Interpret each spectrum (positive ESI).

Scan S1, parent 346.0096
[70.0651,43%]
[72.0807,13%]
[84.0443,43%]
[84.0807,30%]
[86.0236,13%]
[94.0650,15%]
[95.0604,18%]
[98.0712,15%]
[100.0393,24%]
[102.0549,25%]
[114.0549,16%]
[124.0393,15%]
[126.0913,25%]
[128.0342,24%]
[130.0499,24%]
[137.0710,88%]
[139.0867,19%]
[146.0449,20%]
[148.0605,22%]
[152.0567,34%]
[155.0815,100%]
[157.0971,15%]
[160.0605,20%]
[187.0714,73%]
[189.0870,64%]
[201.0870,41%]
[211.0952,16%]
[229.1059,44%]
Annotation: Reads as iron adduct ion (FeC10H14N2O8+). This scan alone may not settle the call. Observed at 0.9 min.

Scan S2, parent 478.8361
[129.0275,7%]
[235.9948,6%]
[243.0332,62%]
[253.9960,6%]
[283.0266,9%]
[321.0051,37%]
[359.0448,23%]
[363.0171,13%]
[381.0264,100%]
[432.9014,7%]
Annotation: Likely inorganic or metal-containing ion. This scan alone may not settle the call. Observed at 0.8 min.

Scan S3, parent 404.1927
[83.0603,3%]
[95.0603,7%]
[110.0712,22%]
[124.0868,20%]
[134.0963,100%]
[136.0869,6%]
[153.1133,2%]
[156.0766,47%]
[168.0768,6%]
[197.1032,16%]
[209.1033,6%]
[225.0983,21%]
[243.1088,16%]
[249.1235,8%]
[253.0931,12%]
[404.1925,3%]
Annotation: [M+H]+ of C19H25N5O5; a weak lead is CNC(Cc1ccccc1)C(=O)NC(CNC(Cc1c[nH]cn1)C(=O)O)C(=O)O or something close to it. Class: Carboxylic acids and derivatives. Observed at 0.9 min.
Ranked candidates for C19H25N5O5 [M+H]+: CNC(Cc1ccccc1)C(=O)NC(CNC(Cc1c[nH]cn1)C(=O)O)C(=O)O, p=0.68; not listed, p=0.32
Peaks: 95.0603: C5H7N2+; 110.0712: C5H8N3+; 124.0868: C6H10N3+; 134.0963: C9H12N+; 136.0869: C7H10N3+; 156.0766: C6H10N3O2+; 168.0768: C7H10N3O2+; 197.1032: C8H13N4O2+; 209.1033: C9H13N4O2+; 225.0983: C9H13N4O3+; 243.1088: C9H15N4O4+; 249.1235: C13H17N2O3+; 253.0931: C10H13N4O4+; 404.1925: precursor

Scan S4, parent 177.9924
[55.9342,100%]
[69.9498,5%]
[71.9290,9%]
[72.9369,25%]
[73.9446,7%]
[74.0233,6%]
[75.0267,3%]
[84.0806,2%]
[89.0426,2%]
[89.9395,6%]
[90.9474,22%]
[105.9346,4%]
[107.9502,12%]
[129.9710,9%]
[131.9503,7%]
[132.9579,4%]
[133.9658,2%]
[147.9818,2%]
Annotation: Likely inorganic or metal-containing ion. Observed at 1.0 min.

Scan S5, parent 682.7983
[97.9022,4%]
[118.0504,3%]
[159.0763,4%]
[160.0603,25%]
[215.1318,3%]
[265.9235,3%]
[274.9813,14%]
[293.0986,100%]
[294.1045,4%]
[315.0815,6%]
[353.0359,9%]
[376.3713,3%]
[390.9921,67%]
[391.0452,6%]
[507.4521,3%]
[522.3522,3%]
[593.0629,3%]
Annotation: Likely inorganic or metal-containing ion. This scan alone may not settle the call. Observed at 0.8 min.

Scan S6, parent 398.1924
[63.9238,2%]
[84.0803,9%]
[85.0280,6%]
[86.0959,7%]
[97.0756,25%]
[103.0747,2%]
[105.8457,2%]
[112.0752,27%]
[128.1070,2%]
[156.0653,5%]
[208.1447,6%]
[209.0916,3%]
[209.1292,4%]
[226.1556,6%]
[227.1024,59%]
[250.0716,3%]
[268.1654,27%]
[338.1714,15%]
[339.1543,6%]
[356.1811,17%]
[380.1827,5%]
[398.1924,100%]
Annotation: Tentative composition C18H28N3O7+. Observed at 0.9 min.
Peaks: 84.0803: C5H10N+; 85.0280: C4H5O2+; 86.0959: C5H12N+; 97.0756: C5H9N2+; 112.0752: C6H10NO+; 128.1070: C7H14NO+; 156.0653: C7H10NO3+; 208.1447: C11H18N3O+; 209.0916: C10H13N2O3+; 227.1024: C10H15N2O4+; 268.1654: C13H22N3O3+; 339.1543: C16H23N2O6+ (loss of C2H5NO); 356.1811: C16H26N3O6+ (loss of C2H2O); 398.1924: precursor

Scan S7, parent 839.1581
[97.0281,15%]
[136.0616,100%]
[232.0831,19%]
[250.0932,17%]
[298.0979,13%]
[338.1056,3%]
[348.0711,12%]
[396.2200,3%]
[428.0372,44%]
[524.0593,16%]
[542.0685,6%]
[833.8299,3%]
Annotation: By mass alone: 136.0616 C5H6N5+, 97.0281 C5H5O2+. Often a marker: 136.0616 (protonated adenine); isomers are possible. Formula: undetermined. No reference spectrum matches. Observed at 0.9 min.

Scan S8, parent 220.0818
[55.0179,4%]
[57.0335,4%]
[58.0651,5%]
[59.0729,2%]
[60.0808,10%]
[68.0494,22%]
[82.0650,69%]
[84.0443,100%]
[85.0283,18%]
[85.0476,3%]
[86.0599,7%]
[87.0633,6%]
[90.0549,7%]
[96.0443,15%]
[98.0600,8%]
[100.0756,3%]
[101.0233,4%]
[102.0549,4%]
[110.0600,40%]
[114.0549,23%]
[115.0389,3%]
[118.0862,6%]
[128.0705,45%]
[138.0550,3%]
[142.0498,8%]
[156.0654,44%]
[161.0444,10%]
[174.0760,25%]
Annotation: Tentatively 2-(1-carboxyethylamino)pentanedioic acid, CC(NC(CCC(=O)O)C(=O)O)C(=O)O (C8H13NO6, [M+H]+). Class: Carboxylic acids and derivatives. Observed at 0.8 min.
Ranked candidates for C8H13NO6 [M+H]+: 2-(1-carboxyethylamino)pentanedioic acid, CC(NC(CCC(=O)O)C(=O)O)C(=O)O, p=0.55; not listed, p=0.45
Peaks: 55.0179: C3H3O+; 58.0651: C3H8N+; 60.0808: C3H10N+; 68.0494: C4H6N+; 82.0650: C5H8N+; 84.0443: C4H6NO+; 85.0283: C4H5O2+; 86.0599: C4H8NO+; 90.0549: C3H8NO2+; 96.0443: C5H6NO+; 98.0600: C5H8NO+; 110.0600: C6H8NO+; 114.0549: C5H8NO2+; 118.0862: C5H12NO2+; 128.0705: C6H10NO2+ (loss of C2H4O4); 142.0498: C6H8NO3+ (loss of C2H6O3); 156.0654: C7H10NO3+ (loss of CH2O2 + H2O); 161.0444: C6H9O5+ (loss of C2H5NO); 174.0760: C7H12NO4+ (loss of CH2O2)

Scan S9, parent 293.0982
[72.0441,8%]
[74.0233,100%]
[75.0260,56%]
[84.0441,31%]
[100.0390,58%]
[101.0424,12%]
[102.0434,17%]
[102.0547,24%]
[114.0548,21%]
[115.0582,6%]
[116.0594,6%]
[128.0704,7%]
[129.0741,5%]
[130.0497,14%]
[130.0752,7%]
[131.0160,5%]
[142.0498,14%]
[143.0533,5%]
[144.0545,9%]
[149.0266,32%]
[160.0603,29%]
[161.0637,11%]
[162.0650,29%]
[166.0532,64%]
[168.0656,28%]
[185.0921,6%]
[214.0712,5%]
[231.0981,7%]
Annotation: C10H17N2O8+; most likely C10H16N2O8 as [M+H]+. No structure assigned. Class: Carboxylic acids and derivatives. Observed at 0.8 min.
Ranked candidates for C10H16N2O8 [M+H]+: EDDS, O=C(O)CC(NCCNC(CC(=O)O)C(=O)O)C(=O)O, p=0.18; EDTA, O=C(O)CN(CCN(CC(=O)O)CC(=O)O)CC(=O)O, p=0.04; not listed, p=0.78
Peaks: 72.0441: C3H6NO+; 74.0233: C2H4NO2+; 84.0441: C4H6NO+; 100.0390: C4H6NO2+; 102.0547: C4H8NO2+; 114.0548: C5H8NO2+; 128.0704: C6H10NO2+; 130.0497: C5H8NO3+; 142.0498: C6H8NO3+; 160.0603: C6H10NO4+; 168.0656: C8H10NO3+; 185.0921: C8H13N2O3+; 214.0712: C9H12NO5+ (loss of CH5NO3); 231.0981: C9H15N2O5+ (loss of CH2O3)

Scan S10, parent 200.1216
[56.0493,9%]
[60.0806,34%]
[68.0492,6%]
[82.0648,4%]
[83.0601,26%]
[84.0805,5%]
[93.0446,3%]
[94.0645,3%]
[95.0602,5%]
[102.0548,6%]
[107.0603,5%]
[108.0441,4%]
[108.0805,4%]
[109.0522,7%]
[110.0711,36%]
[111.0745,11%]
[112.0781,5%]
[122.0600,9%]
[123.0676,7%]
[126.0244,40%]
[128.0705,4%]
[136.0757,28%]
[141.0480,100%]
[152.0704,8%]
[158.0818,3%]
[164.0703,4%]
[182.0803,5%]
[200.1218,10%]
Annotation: Tentative composition C9H18N3S+. Observed at 0.8 min.
Peaks: 56.0493: C3H6N+; 60.0806: C3H10N+; 68.0492: C4H6N+; 82.0648: C5H8N+; 83.0601: C4H7N2+; 84.0805: C5H10N+; 95.0602: C5H7N2+; 107.0603: C6H7N2+ (loss of C3H11NS); 110.0711: C5H8N3+ (loss of C4H10S); 126.0244: C5H6N2S+•; 141.0480: C6H9N2S+ (loss of C3H9N); 200.1218: precursor

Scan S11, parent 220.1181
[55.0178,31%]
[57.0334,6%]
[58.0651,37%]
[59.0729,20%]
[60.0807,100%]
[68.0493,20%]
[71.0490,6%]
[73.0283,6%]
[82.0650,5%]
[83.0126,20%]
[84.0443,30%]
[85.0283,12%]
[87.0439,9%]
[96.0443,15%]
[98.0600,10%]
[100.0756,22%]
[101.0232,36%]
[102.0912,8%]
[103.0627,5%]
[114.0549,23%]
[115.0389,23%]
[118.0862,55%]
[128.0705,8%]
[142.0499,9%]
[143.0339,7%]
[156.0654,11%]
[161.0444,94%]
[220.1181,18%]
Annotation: C9H18NO5+; most likely C9H17NO5 as [M+H]+. No structure assigned. Observed at 0.9 min.
Peaks: 55.0178: C3H3O+; 57.0334: C3H5O+; 58.0651: C3H8N+; 60.0807: C3H10N+; 68.0493: C4H6N+; 71.0490: C4H7O+; 73.0283: C3H5O2+; 82.0650: C5H8N+; 83.0126: C4H3O2+; 84.0443: C4H6NO+; 85.0283: C4H5O2+; 87.0439: C4H7O2+; 96.0443: C5H6NO+; 98.0600: C5H8NO+; 100.0756: C5H10NO+; 101.0232: C4H5O3+; 102.0912: C5H12NO+; 114.0549: C5H8NO2+; 115.0389: C5H7O3+; 118.0862: C5H12NO2+; 128.0705: C6H10NO2+ (loss of C3H8O3); 142.0499: C6H8NO3+ (loss of C3H10O2); 143.0339: C6H7O4+ (loss of C3H11NO); 156.0654: C7H10NO3+ (loss of C2H8O2); 161.0444: C6H9O5+ (loss of C3H9N); 220.1181: precursor

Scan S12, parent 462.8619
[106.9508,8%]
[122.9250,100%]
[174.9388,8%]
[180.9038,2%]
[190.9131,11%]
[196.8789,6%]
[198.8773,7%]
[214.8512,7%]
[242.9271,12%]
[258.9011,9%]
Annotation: Likely inorganic or metal-containing ion. Observed at 0.8 min.

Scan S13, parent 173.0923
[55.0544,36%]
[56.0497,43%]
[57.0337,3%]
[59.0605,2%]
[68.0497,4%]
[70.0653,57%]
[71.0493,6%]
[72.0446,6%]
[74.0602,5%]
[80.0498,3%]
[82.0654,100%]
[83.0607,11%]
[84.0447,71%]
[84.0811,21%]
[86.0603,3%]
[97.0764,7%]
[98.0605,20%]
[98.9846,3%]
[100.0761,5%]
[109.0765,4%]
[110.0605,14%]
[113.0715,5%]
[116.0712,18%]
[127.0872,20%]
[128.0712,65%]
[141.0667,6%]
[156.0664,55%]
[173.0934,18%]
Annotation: C7H13N2O3+; most likely C7H12N2O3 as [M+H]+. No structure assigned. Observed at 0.9 min.
Peaks: 55.0544: C4H7+; 56.0497: C3H6N+; 70.0653: C4H8N+; 71.0493: C4H7O+; 72.0446: C3H6NO+; 74.0602: C3H8NO+ (loss of C4H5NO2); 82.0654: C5H8N+ (loss of C2H5NO3); 83.0607: C4H7N2+ (loss of C3H6O3); 84.0447: C4H6NO+ (loss of C3H7NO2); 84.0811: C5H10N+ (loss of C2H3NO3); 97.0764: C5H9N2+ (loss of C2H4O3); 98.0605: C5H8NO+ (loss of C2H5NO2); 100.0761: C5H10NO+ (loss of C2H3NO2); 109.0765: C6H9N2+ (loss of CH2O2 + H2O); 110.0605: C6H8NO+ (loss of CH5NO2); 113.0715: C5H9N2O+ (loss of C2H4O2); 116.0712: C5H10NO2+ (loss of C2H3NO); 127.0872: C6H11N2O+ (loss of CH2O2); 128.0712: C6H10NO2+ (loss of CH3NO); 173.0934: precursor

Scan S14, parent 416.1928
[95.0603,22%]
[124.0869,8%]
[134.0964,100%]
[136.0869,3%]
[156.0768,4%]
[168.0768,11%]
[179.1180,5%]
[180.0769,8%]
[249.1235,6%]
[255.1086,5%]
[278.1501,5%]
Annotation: Tentative composition C20H26N5O5+. Observed at 0.9 min.
Peaks: 95.0603: C5H7N2+; 124.0869: C6H10N3+; 134.0964: C9H12N+; 168.0768: C7H10N3O2+; 179.1180: C10H15N2O+; 180.0769: C8H10N3O2+; 249.1235: C13H17N2O3+; 255.1086: C10H15N4O4+; 278.1501: C14H20N3O3+

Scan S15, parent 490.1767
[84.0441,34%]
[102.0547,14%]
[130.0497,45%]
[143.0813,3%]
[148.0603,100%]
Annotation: Reads as magnesium adduct ion (MgC17H30N4O11+). Observed at 0.8 min.

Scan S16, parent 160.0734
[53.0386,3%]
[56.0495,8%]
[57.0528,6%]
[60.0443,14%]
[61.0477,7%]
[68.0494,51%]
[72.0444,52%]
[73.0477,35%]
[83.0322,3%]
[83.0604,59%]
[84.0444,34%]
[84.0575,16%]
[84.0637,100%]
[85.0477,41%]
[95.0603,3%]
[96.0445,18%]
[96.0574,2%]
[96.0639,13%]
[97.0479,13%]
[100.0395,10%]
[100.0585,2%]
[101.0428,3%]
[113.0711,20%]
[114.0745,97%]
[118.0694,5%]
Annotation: By mass alone: 113.0711 C5H9N2O+, 100.0395 C4H6NO2+, 96.0445 C5H6NO+, 84.0444 C4H6NO+, 83.0604 C4H7N2+, 72.0444 C3H6NO+, 68.0494 C4H6N+, 60.0443 C2H6NO+, 56.0495 C3H6N+. Often a marker: 84.0444 (glutamate or glutamine fragment); isomers are possible. Formula: undetermined. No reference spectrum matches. Observed at 0.8 min.

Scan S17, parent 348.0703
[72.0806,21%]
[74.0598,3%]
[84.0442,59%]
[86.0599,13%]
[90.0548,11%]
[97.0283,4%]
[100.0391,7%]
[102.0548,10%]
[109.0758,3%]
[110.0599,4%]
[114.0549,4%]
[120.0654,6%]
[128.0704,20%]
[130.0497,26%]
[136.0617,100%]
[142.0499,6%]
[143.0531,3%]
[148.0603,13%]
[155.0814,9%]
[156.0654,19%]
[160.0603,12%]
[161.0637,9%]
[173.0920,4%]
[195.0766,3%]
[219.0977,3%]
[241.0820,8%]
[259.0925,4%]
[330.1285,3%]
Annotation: Likely adenosine 5'-monophosphate, Nc1ncnc2c1ncn2C1OC(COP(=O)(O)O)C(O)C1O or a close isomer (C10H14N5O7P, [M+H]+). Observed at 0.9 min.
Ranked candidates for C10H14N5O7P [M+H]+: adenosine 5'-monophosphate, Nc1ncnc2c1ncn2C1OC(COP(=O)(O)O)C(O)C1O, p=0.26; 2'-Adenylic acid, Nc1ncnc2c1ncn2C1OC(CO)C(O)C1OP(=O)(O)O, p=0.04; not listed, p=0.70
Peaks: 72.0806: C4H10N+; 84.0442: C4H6NO+; 86.0599: C4H8NO+; 90.0548: C3H8NO2+; 97.0283: C5H5O2+; 100.0391: C4H6NO2+; 102.0548: C4H8NO2+; 114.0549: C5H8NO2+; 120.0654: C4H10NO3+; 128.0704: C6H10NO2+; 130.0497: C5H8NO3+; 136.0617: C5H6N5+; 142.0499: C6H8NO3+; 148.0603: C5H10NO4+; 155.0814: C7H11N2O2+; 156.0654: C7H10NO3+; 160.0603: C6H10NO4+

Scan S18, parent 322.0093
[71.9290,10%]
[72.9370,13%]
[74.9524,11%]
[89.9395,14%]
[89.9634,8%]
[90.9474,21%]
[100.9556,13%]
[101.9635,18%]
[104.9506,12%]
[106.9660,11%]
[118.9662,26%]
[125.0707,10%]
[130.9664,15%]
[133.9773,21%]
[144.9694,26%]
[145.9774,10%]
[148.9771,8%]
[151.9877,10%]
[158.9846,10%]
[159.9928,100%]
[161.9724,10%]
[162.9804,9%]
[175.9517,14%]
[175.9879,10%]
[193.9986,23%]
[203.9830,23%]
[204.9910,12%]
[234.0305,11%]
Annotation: Likely inorganic or metal-containing ion. Observed at 1.0 min.

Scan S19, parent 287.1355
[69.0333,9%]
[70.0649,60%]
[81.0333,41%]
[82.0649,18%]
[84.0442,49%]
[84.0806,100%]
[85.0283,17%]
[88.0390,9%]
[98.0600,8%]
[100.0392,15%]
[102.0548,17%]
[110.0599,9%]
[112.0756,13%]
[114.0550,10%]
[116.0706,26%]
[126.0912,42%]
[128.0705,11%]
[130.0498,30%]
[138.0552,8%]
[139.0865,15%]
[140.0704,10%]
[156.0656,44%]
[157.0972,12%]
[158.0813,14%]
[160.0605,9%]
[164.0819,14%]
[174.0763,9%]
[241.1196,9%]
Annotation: C11H19N4O5+; most likely C11H18N4O5 as [M+H]+. No structure assigned. Class: Carboxylic acids and derivatives. This scan alone may not settle the call. Observed at 0.9 min.
Peaks: 69.0333: C4H5O+; 70.0649: C4H8N+; 81.0333: C5H5O+; 82.0649: C5H8N+; 84.0442: C4H6NO+; 84.0806: C5H10N+; 85.0283: C4H5O2+; 88.0390: C3H6NO2+; 98.0600: C5H8NO+; 100.0392: C4H6NO2+; 102.0548: C4H8NO2+; 110.0599: C6H8NO+; 112.0756: C6H10NO+; 114.0550: C5H8NO2+; 116.0706: C5H10NO2+; 126.0912: C7H12NO+; 128.0705: C6H10NO2+; 130.0498: C5H8NO3+; 138.0552: C7H8NO2+; 139.0865: C7H11N2O+; 140.0704: C7H10NO2+; 156.0656: C7H10NO3+; 157.0972: C7H13N2O2+; 158.0813: C7H12NO3+; 160.0605: C6H10NO4+; 164.0819: C8H10N3O+; 174.0763: C7H12NO4+

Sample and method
Source: Amycolatopsis japonicum
Acquired on: Orbitrap ID-X
Preparation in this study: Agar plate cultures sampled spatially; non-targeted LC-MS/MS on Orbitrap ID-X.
Setting: agar plate
Study: Spatial Metabolomics of Amycolatopsis japonicum and different soil strain interactions
